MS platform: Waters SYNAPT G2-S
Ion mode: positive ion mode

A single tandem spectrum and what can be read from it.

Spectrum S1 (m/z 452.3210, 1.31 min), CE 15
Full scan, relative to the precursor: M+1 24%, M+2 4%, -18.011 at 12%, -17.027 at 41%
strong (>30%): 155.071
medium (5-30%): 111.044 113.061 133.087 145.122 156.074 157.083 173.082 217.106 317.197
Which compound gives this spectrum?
[M+NH4]+ of C22H42O8; a weak lead is Bis[2-(2-butoxyethoxy)ethyl] hexandioate, CCCCOCCOCCOC(=O)CCCCC(=O)OCCOCCOCCCC or something close to it.
Assigned peaks: 111.044 C6H7O2+; 113.061 C6H9O2+; 145.122 C8H17O2+; 155.071 C8H11O3+; 173.082 C8H13O4+; 217.106 C10H17O5+
Structure candidates for C22H42O8 [M+NH4]+, most likely first: Bis[2-(2-butoxyethoxy)ethyl] hexandioate, CCCCOCCOCCOC(=O)CCCCC(=O)OCCOCCOCCCC 0.21; CCCCCCCCCCCC(=O)OCC(O)C1OCC(OCCO)C1OCCO 0.16; something else 0.63
